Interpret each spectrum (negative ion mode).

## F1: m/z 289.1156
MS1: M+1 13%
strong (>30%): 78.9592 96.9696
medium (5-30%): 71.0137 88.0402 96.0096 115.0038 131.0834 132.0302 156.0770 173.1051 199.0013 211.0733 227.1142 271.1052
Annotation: Mass differences fit H2O to 271.1052. No formula scored well. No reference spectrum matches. RT 629 s. Collision energy 40.

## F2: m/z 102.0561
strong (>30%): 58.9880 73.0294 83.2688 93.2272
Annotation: Ion formula C4H8NO2-; adduct and structure open. This scan alone may not settle the call. Some main peaks are unassigned, so the spectrum may be mixed. RT 630 s. Collision energy 40.

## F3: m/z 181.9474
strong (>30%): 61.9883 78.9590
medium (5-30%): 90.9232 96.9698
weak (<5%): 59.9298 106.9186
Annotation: Reads as inorganic or metal-containing ion. Confidence 0.80. RT 630 s. Collision energy 40.

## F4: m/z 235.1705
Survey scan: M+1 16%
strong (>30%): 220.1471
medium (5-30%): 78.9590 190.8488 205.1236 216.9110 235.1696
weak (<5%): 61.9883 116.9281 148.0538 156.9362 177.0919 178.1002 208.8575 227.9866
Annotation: Ranked ion formulas (unconfirmed): C15H23O2- (score 0.82, explains 41%). Top candidate: [M-H]- of C15H24O2. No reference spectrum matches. RT 631 s. Collision energy 40.

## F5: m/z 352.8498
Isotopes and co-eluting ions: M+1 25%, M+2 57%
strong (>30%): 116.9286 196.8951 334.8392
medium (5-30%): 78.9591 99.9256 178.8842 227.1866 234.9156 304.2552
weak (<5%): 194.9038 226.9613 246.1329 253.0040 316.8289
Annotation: Reads as inorganic or metal-containing ion. Confidence 0.80. RT 631 s. Collision energy 40.

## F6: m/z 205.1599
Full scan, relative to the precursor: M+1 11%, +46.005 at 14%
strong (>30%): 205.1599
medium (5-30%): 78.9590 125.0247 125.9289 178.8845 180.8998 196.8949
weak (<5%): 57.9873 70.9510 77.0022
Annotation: Ion formula probably C14H21O-. This spectrum alone may not be enough to confirm it. RT 631 s. Collision energy 40.

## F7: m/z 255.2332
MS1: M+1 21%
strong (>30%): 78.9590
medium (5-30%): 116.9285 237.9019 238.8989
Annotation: Ion formula probably C16H31O2-. Some main peaks are unassigned, so the spectrum may be mixed. RT 631 s. Collision energy 40.

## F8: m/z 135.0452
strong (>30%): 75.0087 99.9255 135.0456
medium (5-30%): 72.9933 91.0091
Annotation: Ion formula probably C8H7O2-. The spectrum may be mixed. RT 631 s. Collision energy 40.

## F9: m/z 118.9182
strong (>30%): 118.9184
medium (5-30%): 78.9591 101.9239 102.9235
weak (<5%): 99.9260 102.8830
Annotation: Reads as inorganic or metal-containing ion. Confidence 0.80. The spectrum may be mixed. RT 632 s. Collision energy 40.

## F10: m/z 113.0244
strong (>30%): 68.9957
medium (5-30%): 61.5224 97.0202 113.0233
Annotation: Ion formula C5H5O3-; adduct and structure open. This scan alone may not settle the call. Some main peaks are unassigned, so the spectrum may be mixed. The spectrum may be mixed. RT 632 s. Collision energy 40.

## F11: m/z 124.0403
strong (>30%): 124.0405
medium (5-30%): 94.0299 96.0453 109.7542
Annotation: Ion C6H6NO2-, likely [M-H]- of C6H7NO2; structure open. Confidence 0.98. The spectrum may be mixed. RT 633 s. Collision energy 40.
Peaks:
94.0299 C5H4NO- loss of CH2O
96.0453 C5H6NO- loss of CO
124.0405 C6H6NO2- (precursor)
Candidates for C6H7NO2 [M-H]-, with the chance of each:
5-(hydroxymethyl)-1H-pyrrole-2-carbaldehyde, O=Cc1ccc(CO)[nH]1: 13%
4-(hydroxymethyl)-1H-pyrrole-2-carbaldehyde, O=Cc1cc(CO)c[nH]1: 3%
none of these: 84%

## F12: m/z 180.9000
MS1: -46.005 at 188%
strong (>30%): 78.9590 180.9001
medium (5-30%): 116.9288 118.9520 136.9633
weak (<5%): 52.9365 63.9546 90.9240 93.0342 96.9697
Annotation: Reads as inorganic or metal-containing ion. Confidence 0.80. RT 633 s. Collision energy 40.

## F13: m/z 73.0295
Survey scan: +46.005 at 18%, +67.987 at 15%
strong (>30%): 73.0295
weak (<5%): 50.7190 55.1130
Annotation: Ion formula C3H5O2-; adduct and structure open. Possibly formed in the source. RT 633 s. Collision energy 40.

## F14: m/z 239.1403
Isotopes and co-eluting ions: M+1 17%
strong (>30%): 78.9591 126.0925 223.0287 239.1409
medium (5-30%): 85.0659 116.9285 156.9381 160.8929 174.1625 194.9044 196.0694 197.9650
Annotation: Ion formula probably C12H19N2O3-. RT 634 s. Collision energy 40.

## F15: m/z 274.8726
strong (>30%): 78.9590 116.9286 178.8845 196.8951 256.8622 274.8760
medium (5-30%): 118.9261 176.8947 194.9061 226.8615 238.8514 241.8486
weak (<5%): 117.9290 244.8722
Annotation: Reads as inorganic or metal-containing ion. Confidence 0.80. RT 634 s. Collision energy 40.

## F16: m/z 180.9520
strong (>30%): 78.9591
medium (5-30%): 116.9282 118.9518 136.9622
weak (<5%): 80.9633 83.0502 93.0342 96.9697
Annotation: Reads as inorganic or metal-containing ion. Confidence 0.80. The spectrum may be mixed. RT 635 s. Collision energy 40.

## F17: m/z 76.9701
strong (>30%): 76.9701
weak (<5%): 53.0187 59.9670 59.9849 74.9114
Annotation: Reads as inorganic or metal-containing ion. Confidence 0.65. RT 635 s. Collision energy 40.

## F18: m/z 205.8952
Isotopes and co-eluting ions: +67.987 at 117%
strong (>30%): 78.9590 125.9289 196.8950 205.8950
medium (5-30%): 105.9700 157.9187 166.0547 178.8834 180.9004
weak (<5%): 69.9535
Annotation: Reads as inorganic or metal-containing ion. Confidence 0.80. RT 636 s. Collision energy 40.

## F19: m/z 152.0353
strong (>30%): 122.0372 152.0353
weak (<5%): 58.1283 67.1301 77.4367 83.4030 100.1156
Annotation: Ion formula C7H6NO3-; adduct and structure open. This scan alone may not settle the call. RT 636 s. Collision energy 40.

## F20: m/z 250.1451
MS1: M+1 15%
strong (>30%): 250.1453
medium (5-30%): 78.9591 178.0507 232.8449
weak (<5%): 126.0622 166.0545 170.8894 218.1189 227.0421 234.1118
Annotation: Ion formula probably C14H20NO3-. This scan alone may not settle the call. RT 636 s. Collision energy 40.

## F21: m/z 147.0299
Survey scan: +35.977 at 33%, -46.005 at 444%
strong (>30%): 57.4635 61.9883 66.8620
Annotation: Ion formula C5H7O5-; adduct and structure open. Another ion of the same compound would help confirm this. Some main peaks are unassigned, so the spectrum may be mixed. RT 636 s. Collision energy 40.

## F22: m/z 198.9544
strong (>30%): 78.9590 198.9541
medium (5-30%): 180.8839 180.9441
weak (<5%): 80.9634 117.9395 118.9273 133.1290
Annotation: Reads as inorganic or metal-containing ion. Confidence 0.65. The spectrum may be mixed. RT 637 s. Collision energy 40.

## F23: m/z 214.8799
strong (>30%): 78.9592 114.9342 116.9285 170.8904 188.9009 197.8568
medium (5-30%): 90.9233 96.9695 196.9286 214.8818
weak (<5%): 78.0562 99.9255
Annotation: Reads as inorganic or metal-containing ion. Confidence 0.80. The spectrum may be mixed. RT 637 s. Collision energy 40.

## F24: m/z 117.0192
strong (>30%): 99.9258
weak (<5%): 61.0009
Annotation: Ion formula probably C4H5O4-. Another ion of the same compound would help confirm this. The spectrum may be mixed. RT 637 s. Collision energy 40.

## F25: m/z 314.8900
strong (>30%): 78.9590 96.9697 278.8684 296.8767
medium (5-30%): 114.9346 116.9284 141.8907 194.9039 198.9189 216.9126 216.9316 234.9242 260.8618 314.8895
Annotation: Reads as inorganic or metal-containing ion. Confidence 0.80. The spectrum may be mixed. RT 638 s. Collision energy 40.

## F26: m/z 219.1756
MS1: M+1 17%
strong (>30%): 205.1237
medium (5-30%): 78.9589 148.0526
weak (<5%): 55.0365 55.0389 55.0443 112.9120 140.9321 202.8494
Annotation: Ion formula probably C15H23O-. Some main peaks are unassigned, so the spectrum may be mixed. RT 638 s. Collision energy 40.

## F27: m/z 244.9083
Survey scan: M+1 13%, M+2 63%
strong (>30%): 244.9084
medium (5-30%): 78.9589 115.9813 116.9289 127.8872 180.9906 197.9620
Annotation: Reads as inorganic or metal-containing ion. Confidence 0.65. RT 638 s. Collision energy 40.

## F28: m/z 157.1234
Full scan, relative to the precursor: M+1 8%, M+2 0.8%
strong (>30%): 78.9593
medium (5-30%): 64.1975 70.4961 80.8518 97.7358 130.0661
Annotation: Ion formula probably C9H17O2-. This scan alone may not settle the call. Some main peaks are unassigned, so the spectrum may be mixed. RT 638 s. Collision energy 40.

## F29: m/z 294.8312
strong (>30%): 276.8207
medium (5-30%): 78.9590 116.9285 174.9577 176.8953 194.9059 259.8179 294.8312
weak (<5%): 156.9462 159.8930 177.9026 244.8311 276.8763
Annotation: Reads as inorganic or metal-containing ion. Confidence 0.80. RT 639 s. Collision energy 40.

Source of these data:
MS platform: Thermo Q Exactive HF-X Orbitrap
Study design: Mice were infected intraperitoneally with Escherichia coli and serum was collected 48 hours later to study changes in microbial metabolites. Infected mice are compared with uninfected controls by non-targeted metabolomics.
Run type: pooled QC
Method: negative ion data-dependent MS/MS
Sample metadata: chromatography: HILIC; SeQuant ZIC- pHILIC (150 x 2.1mm,5um); material: Blood (serum)
Dataset: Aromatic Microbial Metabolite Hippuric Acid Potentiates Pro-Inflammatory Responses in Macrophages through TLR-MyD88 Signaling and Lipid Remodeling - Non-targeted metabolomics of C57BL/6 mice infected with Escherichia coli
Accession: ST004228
